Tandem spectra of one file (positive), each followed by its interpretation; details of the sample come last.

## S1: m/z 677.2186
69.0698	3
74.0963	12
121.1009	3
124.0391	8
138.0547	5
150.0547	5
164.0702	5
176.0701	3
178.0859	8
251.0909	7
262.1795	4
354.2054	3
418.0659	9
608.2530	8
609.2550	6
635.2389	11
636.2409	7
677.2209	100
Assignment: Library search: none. No confident formula. By mass alone: 138.0547 C7H8NO2+, 124.0391 C6H6NO2+, 121.1009 C9H13+, 74.0963 C4H12N+, 69.0698 C5H9+. It comes off at 504 s.

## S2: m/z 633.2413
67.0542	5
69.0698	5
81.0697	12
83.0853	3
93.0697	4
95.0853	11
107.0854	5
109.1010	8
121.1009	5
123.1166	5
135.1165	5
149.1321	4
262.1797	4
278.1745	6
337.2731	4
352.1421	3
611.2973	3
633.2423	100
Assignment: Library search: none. No confident formula. By mass alone: 149.1321 C11H17+, 135.1165 C10H15+, 123.1166 C9H15+, 121.1009 C9H13+, 109.1010 C8H13+, 107.0854 C8H11+, 95.0853 C7H11+, 93.0697 C7H9+, 83.0853 C6H11+, 81.0697 C6H9+, 69.0698 C5H9+, 67.0542 C5H7+. It comes off at 509 s.

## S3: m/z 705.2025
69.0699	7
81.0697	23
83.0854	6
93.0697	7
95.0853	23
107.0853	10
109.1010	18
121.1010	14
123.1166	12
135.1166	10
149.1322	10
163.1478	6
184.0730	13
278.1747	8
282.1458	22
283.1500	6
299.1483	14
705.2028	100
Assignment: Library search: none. Ranked ion formulas (unconfirmed): C21H41N2O24+ (100% of fragment height). By mass alone: 163.1478 C12H19+, 149.1322 C11H17+, 135.1166 C10H15+, 123.1166 C9H15+, 121.1010 C9H13+, 109.1010 C8H13+, 107.0853 C8H11+, 95.0853 C7H11+, 93.0697 C7H9+, 83.0854 C6H11+, 81.0697 C6H9+, 69.0699 C5H9+. It comes off at 511 s.

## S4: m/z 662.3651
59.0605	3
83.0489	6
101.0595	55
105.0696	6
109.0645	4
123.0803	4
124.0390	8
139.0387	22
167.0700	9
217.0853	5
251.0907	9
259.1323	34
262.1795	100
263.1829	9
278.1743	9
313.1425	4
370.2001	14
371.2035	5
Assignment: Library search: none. No confident formula. By mass alone: 139.0387 C7H7O3+, 124.0390 C6H6NO2+, 105.0696 C8H9+, 101.0595 C5H9O2+, 83.0489 C5H7O+. It comes off at 512 s.

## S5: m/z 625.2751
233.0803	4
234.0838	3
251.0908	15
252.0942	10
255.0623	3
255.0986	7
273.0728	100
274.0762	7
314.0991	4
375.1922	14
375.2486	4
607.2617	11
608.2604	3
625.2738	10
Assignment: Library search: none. No confident formula. It comes off at 512 s.

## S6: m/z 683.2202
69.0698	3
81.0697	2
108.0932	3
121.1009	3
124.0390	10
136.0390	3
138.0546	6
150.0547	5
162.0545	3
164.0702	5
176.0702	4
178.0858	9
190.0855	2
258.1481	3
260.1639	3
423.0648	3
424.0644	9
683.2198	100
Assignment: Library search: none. No confident formula. By mass alone: 138.0546 C7H8NO2+, 124.0390 C6H6NO2+, 121.1009 C9H13+, 81.0697 C6H9+, 69.0698 C5H9+. It comes off at 514 s.

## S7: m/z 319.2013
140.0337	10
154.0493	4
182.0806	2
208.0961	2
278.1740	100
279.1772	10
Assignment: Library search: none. Ranked ion formulas (unconfirmed): C18H27N2O3+ (87% of fragment height). Top candidate: [M+H]+ of C18H26N2O3. Under C18H27N2O3+: peaks explained: 278.1740 C16H24NO3+, 140.0337 C6H6NO3+. It comes off at 516 s.

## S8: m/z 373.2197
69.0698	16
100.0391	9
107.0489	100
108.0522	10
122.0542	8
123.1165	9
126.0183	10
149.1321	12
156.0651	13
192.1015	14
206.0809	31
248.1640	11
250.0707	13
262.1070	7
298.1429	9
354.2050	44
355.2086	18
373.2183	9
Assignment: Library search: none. No confident formula. By mass alone: 156.0651 C7H10NO3+, 149.1321 C11H17+, 126.0183 C5H4NO3+, 123.1165 C9H15+, 107.0489 C7H7O+, 100.0391 C4H6NO2+, 69.0698 C5H9+. It comes off at 519 s.

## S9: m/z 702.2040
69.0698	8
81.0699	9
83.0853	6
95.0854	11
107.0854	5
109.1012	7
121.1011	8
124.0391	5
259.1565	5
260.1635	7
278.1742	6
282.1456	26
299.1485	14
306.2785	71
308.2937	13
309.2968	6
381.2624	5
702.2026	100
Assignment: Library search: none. Ranked ion formulas (unconfirmed): C24H41NNaO21+ (92% of fragment height). By mass alone: 124.0391 C6H6NO2+, 121.1011 C9H13+, 109.1012 C8H13+, 107.0854 C8H11+, 95.0854 C7H11+, 83.0853 C6H11+, 81.0699 C6H9+, 69.0698 C5H9+. It comes off at 520 s.

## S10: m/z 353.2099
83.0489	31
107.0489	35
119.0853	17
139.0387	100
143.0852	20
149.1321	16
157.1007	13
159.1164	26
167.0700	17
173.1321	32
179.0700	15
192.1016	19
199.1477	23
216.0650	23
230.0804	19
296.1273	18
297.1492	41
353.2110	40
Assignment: Likely formula C23H28O3 ([M+H]+, ion C23H29O3+). It comes off at 520 s.
Possible structures for C23H28O3 [M+H]+ (probability): Citreoviripyrone A, COc1cc(=O)oc(C=CC=CC2C(C)C3(C)C=C(C)C=C(C)C23)c1C: 20%; Citreomontanin, CC=C(C)C=C(C)C=C(C)C=CC=CC=Cc1oc(=O)cc(OC)c1C: 18%; none of these: 62%
Fragment ions: 353.2110 C23H29O3+ precursor; 199.1477 C15H19+; 179.0700 C10H11O3+; 173.1321 C13H17+; 167.0700 C9H11O3+; 159.1164 C12H15+; 157.1007 C12H13+; 149.1321 C11H17+; 143.0852 C11H11+; 139.0387 C7H7O3+; 119.0853 C9H11+; 107.0489 C7H7O+; 83.0489 C5H7O+

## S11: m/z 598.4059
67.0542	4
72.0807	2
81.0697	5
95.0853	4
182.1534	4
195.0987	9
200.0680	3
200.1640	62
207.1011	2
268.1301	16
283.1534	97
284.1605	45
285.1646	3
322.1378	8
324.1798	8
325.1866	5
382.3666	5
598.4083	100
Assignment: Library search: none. Ranked ion formulas (unconfirmed): C34H57NNaO6+ (97% of fragment height). By mass alone: 81.0697 C6H9+. It comes off at 525 s.

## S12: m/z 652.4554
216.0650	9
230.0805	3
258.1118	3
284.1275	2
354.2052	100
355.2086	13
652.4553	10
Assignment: Ion formula probably C40H62NO6+. It comes off at 526 s.
Fragment ions: 652.4553 C40H62NO6+ precursor; 354.2052 C22H28NO3+; 216.0650 C12H10NO3+

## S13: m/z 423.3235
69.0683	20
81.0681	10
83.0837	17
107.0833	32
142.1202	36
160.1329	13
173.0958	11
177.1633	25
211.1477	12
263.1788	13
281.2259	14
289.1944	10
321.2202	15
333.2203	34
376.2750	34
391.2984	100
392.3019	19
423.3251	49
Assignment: Ion formula probably C29H43O2+. A better scan would help confirm this. It comes off at 530 s.
Possible structures (probability): Vatiquinone, CC(C)=CCCC(C)=CCCC(C)=CCCC(C)(O)CCC1=C(C)C(=O)C(C)=C(C)C1=O as [M+H-H2O]+: 29%; CC(C)=CCCC(C)=CC=CC(C)=CCCC1(C)CCc2c(C)c(O)c(C)c(C)c2O1 as [M+H]+: 8%; none of these: 63%
Fragment ions: 423.3251 C29H43O2+ precursor; 391.2984 C28H39O+ loss of CH4O; 376.2750 C27H36O+•; 321.2202 C23H29O+; 281.2259 C21H29+; 263.1788 C20H23+; 211.1477 C16H19+; 177.1633 C13H21+; 173.0958 C12H13O+

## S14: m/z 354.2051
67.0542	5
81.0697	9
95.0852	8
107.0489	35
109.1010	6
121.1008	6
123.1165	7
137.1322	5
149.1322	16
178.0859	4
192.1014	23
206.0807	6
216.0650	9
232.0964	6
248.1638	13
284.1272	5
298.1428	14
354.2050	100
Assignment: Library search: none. Ranked ion formulas (unconfirmed): C22H28NO3+ (96% of fragment height). Top candidate: [M+H]+ of C22H27NO3. Under C22H28NO3+: fragment formulas: 298.1428 C18H20NO3+, 284.1272 C17H18NO3+, 248.1638 C15H22NO2+, 232.0964 C13H14NO3+, 216.0650 C12H10NO3+, 206.0807 C11H12NO3+, 192.1014 C11H14NO2+, 178.0859 C10H12NO2+, 149.1322 C11H17+, 137.1322 C10H17+, 123.1165 C9H15+, 121.1008 C9H13+, 109.1010 C8H13+, 107.0489 C7H7O+, 95.0852 C7H11+, 81.0697 C6H9+, 67.0542 C5H7+. Mass differences fit C4H8 to 298.1428. It comes off at 532 s.

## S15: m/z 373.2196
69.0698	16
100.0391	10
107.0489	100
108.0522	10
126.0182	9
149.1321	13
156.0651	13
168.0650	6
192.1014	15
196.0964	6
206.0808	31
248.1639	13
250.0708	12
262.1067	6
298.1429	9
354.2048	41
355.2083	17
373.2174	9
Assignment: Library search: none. No confident formula. By mass alone: 168.0650 C8H10NO3+, 156.0651 C7H10NO3+, 149.1321 C11H17+, 126.0182 C5H4NO3+, 107.0489 C7H7O+, 100.0391 C4H6NO2+, 69.0698 C5H9+. It comes off at 544 s.

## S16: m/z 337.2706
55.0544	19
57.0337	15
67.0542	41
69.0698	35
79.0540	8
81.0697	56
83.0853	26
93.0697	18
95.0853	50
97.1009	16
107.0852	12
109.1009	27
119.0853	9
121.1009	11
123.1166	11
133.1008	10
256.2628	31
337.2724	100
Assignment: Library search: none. Ranked ion formulas (unconfirmed): C19H38NaO3+ (94% of fragment height). By mass alone: 133.1008 C10H13+, 123.1166 C9H15+, 121.1009 C9H13+, 119.0853 C9H11+, 109.1009 C8H13+, 107.0852 C8H11+, 97.1009 C7H13+, 95.0853 C7H11+, 93.0697 C7H9+, 83.0853 C6H11+, 81.0697 C6H9+, 79.0540 C6H7+, 69.0698 C5H9+, 67.0542 C5H7+, 57.0337 C3H5O+, 55.0544 C4H7+. It comes off at 546 s.

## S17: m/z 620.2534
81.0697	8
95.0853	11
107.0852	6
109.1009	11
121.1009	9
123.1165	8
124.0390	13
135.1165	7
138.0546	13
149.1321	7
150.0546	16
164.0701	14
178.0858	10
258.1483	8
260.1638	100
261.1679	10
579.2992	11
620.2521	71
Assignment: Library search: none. Ranked ion formulas (unconfirmed): C27H42NO15+ (90% of fragment height). Under C27H42NO15+: peaks explained: 260.1638 C16H22NO2+, 258.1483 C16H20NO2+, 178.0858 C10H12NO2+, 164.0701 C9H10NO2+, 150.0546 C8H8NO2+, 149.1321 C11H17+, 135.1165 C10H15+, 123.1165 C9H15+, 121.1009 C9H13+, 109.1009 C8H13+, 107.0852 C8H11+, 95.0853 C7H11+, 81.0697 C6H9+. It comes off at 547 s.

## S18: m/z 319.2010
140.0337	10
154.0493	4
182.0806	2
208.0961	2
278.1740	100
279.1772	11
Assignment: Ion formula probably C18H27N2O3+. Another ion of the same compound would help confirm this. It comes off at 549 s.
Fragment ions: 278.1740 C16H24NO3+ loss of C2H3N; 140.0337 C6H6NO3+

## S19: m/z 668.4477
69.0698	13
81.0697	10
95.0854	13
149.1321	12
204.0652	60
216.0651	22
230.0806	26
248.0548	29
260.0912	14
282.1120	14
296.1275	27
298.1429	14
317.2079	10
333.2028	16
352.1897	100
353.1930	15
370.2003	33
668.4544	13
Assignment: Ion formula probably C40H62NO7+. It comes off at 550 s.
Fragment ions: 668.4544 C40H62NO7+ precursor; 370.2003 C22H28NO4+; 352.1897 C22H26NO3+; 298.1429 C18H20NO3+; 296.1275 C18H18NO3+; 282.1120 C17H16NO3+; 260.0912 C14H14NO4+; 248.0548 C12H10NO5+; 230.0806 C13H12NO3+; 216.0651 C12H10NO3+; 204.0652 C11H10NO3+; 149.1321 C11H17+; 95.0854 C7H11+; 81.0697 C6H9+; 69.0698 C5H9+

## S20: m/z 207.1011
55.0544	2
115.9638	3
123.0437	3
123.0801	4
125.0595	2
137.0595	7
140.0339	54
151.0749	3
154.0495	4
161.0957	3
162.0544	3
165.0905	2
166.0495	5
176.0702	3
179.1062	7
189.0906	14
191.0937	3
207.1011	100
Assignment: Ion formula C12H15O3+; adduct and structure open. It comes off at 552 s.

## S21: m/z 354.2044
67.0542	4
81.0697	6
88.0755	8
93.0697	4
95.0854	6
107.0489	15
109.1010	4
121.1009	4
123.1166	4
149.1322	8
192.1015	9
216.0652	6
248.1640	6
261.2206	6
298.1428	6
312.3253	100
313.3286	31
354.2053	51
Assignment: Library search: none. No confident formula. By mass alone: 149.1322 C11H17+, 107.0489 C7H7O+, 95.0854 C7H11+, 88.0755 C4H10NO+, 81.0697 C6H9+. It comes off at 554 s.

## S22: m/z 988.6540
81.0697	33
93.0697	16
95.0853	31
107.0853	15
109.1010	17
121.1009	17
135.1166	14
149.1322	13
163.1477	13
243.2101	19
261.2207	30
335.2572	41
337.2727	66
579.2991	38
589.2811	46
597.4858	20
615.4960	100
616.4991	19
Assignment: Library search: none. No confident formula. By mass alone: 163.1477 C12H19+, 149.1322 C11H17+, 135.1166 C10H15+, 121.1009 C9H13+, 109.1010 C8H13+, 107.0853 C8H11+, 95.0853 C7H11+, 93.0697 C7H9+, 81.0697 C6H9+. It comes off at 562 s.

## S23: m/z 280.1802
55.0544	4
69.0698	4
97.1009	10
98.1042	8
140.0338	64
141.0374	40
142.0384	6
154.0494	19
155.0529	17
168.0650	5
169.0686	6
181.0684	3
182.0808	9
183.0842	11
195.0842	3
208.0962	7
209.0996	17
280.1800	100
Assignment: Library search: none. No confident formula. By mass alone: 97.1009 C7H13+, 69.0698 C5H9+, 55.0544 C4H7+. It comes off at 587 s.

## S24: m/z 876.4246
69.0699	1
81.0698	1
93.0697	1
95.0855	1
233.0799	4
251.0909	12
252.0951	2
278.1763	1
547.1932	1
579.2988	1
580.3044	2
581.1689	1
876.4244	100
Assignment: Ion formula probably C46H59N7NaO9+. It comes off at 593 s.
Fragment ions: 876.4244 C46H59N7NaO9+ precursor; 95.0855 C7H11+; 93.0697 C7H9+; 81.0698 C6H9+; 69.0699 C5H9+

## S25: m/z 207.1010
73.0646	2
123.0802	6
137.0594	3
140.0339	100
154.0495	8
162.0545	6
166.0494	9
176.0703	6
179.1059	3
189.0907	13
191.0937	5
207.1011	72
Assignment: Ion formula probably C12H15O3+. A better scan would help confirm this. Some main peaks are unassigned, so the spectrum may be mixed. It comes off at 595 s.

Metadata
Source given for the study: Alternaria
Mass spectrometer: Q Exactive
Study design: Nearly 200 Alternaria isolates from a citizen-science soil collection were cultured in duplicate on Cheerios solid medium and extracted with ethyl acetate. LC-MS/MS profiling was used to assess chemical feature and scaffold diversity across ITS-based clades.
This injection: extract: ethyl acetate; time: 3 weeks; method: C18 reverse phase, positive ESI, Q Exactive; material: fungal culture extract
Study: Chemical and Genetic Fungal Diversity
Accession: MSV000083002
